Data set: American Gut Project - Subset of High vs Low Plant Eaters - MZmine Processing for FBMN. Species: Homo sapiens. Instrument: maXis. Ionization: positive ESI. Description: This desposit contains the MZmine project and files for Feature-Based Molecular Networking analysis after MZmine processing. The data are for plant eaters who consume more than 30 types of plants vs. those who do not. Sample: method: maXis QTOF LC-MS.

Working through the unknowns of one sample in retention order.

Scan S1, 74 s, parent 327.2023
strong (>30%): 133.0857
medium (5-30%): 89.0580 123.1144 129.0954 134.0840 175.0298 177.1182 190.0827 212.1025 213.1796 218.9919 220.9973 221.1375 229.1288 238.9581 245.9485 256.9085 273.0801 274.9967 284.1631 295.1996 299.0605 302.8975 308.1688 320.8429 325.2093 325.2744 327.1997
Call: Best ion formula, uncertain: C14H31O8+. This scan alone may not settle the call. Much of the strong signal is not assigned to this ion.

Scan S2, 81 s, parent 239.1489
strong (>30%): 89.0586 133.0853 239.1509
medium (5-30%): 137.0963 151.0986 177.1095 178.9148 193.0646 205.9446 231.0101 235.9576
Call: Candidate ion formulas, none certain: C10H23O6+, score 0.64. Top candidate: [M+H]+ of C10H22O6. Under C10H23O6+: peaks explained: 137.0963 C9H13O+, 133.0853 C6H13O3+, 89.0586 C4H9O2+.

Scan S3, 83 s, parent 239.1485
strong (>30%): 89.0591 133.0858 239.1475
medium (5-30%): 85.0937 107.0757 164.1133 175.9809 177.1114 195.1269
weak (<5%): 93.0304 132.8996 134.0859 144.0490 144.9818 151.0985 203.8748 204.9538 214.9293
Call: [M+H]+ of C10H22O6, probably pentaethylene glycol, OCCOCCOCCOCCOCCO. Class: Organooxygen compounds. This scan alone may not settle the call. (p = 0.86).
Annotated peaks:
  89.0591 C4H9O2+ (piece *CCOCCO)
  133.0858 C6H13O3+ (piece *CCOCCOCCO)
  177.1114 C8H17O4+ (piece *CCOCCOCCOCCO)
  239.1475 precursor
Structure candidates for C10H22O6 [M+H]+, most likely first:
  pentaethylene glycol, OCCOCCOCCOCCOCCO (0.86)
  something else (0.14)

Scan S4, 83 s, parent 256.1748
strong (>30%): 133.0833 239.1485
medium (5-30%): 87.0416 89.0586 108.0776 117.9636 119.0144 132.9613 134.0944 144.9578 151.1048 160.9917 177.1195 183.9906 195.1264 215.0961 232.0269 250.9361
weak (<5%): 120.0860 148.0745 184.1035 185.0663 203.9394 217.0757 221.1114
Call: Best ion formula, uncertain: C10H26NO6+. (p = 0.58).
Annotated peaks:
  89.0586 C4H9O2+
  239.1485 C10H23O6+
Structure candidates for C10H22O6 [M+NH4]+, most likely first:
  pentaethylene glycol, OCCOCCOCCOCCOCCO (0.20)
  something else (0.80)

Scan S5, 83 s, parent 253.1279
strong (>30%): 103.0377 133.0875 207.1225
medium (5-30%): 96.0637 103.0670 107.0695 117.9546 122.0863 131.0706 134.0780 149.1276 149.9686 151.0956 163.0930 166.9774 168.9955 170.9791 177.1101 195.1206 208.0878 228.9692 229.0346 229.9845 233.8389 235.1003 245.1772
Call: Best ion formula, uncertain: C10H21O7+. Much of the strong signal is not assigned to this ion.

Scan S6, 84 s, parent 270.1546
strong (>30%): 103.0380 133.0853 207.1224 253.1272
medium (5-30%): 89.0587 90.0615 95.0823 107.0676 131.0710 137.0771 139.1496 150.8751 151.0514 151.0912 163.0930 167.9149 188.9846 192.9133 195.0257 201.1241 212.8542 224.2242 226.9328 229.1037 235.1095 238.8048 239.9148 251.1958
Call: Best ion formula, uncertain: C10H24NO7+. (p = 0.57).
Annotated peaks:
  89.0587 C4H9O2+
  103.0380 C4H7O3+
  133.0853 C6H13O3+
  207.1224 C9H19O5+
  253.1272 C10H21O7+

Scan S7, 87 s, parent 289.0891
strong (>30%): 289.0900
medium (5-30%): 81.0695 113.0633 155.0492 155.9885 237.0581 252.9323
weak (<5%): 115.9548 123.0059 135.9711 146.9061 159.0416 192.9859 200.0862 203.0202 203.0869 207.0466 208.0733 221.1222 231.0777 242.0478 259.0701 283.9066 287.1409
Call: Neutral losses: C3H2O3 to 203.0869. Small ions: 81.0695 C6H9+.

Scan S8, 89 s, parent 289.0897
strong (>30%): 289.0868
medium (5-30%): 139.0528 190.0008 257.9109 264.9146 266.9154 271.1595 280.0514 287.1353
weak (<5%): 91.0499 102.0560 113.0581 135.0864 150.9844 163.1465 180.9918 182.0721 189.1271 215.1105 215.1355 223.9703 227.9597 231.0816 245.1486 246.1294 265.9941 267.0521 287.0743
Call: Neutral losses: C6H8O6 to 113.0581.

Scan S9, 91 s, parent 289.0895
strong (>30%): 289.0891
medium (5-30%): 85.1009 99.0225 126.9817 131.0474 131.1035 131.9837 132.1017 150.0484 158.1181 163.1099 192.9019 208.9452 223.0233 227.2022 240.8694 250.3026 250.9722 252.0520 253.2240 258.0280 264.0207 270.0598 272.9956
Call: Small ions: 85.1009 C6H13+.

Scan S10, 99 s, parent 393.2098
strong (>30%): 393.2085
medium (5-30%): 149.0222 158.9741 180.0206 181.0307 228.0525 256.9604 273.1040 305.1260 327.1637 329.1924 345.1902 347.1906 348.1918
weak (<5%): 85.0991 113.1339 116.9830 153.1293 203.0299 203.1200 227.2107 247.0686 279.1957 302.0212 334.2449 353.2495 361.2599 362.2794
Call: Best ion formula, uncertain: C16H34NaO9+. Another ion of the same compound would help confirm this.

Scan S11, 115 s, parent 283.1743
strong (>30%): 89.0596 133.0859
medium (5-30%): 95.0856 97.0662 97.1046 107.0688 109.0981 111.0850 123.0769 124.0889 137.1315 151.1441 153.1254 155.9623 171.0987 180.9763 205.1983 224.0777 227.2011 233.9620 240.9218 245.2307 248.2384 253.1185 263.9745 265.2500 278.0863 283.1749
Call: Tentatively Hexaethylene glycol, OCCOCCOCCOCCOCCOCCO (C12H26O7, [M+H]+). Class: Organooxygen compounds. (p = 0.58).
Annotated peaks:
  89.0596 C4H9O2+
  95.0856 C7H11+
  133.0859 C6H13O3+
  137.1315 C10H17+
  283.1749 precursor
Structure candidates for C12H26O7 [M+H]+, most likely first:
  Hexaethylene glycol, OCCOCCOCCOCCOCCOCCO (0.58)
  something else (0.42)

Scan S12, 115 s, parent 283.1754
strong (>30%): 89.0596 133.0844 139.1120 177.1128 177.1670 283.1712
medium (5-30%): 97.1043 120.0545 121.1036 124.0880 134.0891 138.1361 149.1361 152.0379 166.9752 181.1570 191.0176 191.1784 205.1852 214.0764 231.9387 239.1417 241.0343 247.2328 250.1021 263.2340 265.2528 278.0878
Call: Small ions: 120.0545 C6H6N3+, 89.0596 C4H9O2+.

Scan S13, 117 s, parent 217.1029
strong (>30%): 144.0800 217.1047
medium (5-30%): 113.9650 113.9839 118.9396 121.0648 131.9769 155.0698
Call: Unassigned.

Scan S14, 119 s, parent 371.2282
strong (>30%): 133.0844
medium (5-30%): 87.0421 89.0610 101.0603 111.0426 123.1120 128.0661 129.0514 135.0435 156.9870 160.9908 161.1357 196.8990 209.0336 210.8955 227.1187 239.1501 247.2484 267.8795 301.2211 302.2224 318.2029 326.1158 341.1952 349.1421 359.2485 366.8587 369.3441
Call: Best ion formula, uncertain: C16H35O9+. This scan alone may not settle the call.

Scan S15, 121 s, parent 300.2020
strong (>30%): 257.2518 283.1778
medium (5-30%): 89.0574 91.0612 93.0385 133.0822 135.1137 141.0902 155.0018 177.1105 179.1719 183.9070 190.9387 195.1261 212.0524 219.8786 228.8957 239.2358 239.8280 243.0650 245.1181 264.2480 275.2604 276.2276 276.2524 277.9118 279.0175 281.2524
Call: Best ion formula, uncertain: C12H30NO7+. This scan alone may not settle the call. Much of the strong signal is not assigned to this ion.

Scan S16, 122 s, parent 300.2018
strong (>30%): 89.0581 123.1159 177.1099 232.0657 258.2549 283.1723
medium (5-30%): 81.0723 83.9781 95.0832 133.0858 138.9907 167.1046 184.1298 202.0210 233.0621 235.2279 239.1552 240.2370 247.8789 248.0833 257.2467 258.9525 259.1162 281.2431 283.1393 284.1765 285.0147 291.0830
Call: Best ion formula, uncertain: C12H30NO7+. This scan alone may not settle the call. Much of the strong signal is not assigned to this ion.

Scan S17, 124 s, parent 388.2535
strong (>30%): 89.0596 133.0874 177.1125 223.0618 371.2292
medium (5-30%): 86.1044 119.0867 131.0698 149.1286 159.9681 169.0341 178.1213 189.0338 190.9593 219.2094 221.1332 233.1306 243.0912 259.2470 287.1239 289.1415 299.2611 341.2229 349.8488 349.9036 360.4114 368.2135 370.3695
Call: Best ion formula, uncertain: C16H38NO9+.

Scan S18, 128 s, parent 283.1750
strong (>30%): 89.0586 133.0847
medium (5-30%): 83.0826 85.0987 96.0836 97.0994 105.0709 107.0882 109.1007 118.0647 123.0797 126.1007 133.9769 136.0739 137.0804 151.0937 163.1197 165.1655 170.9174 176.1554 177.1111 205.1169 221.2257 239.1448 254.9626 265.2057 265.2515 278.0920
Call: Tentatively Hexaethylene glycol, OCCOCCOCCOCCOCCOCCO (C12H26O7, [M+H]+). Class: Organooxygen compounds. (p = 0.58).
Annotated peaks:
  89.0586 C4H9O2+
  109.1007 C8H13+
  123.0797 C8H11O+
  133.0847 C6H13O3+
  137.0804 C5H13O4+
  177.1111 C8H17O4+
Structure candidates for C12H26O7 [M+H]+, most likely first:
  Hexaethylene glycol, OCCOCCOCCOCCOCCOCCO (0.58)
  something else (0.42)

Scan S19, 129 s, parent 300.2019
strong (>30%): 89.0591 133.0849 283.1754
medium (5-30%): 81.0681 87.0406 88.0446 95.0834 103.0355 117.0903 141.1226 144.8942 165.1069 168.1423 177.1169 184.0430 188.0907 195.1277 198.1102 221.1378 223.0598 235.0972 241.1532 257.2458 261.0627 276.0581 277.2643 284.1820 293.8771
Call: Tentatively Hexaethylene glycol, OCCOCCOCCOCCOCCOCCO (C12H26O7, [M+NH4]+). (p = 0.58).
Annotated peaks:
  89.0591 C4H9O2+
  117.0903 C6H13O2+
  133.0849 C6H13O3+
  221.1378 C10H21O5+
  283.1754 C12H27O7+
Structure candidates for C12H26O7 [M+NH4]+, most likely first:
  Hexaethylene glycol, OCCOCCOCCOCCOCCOCCO (0.58)
  something else (0.42)
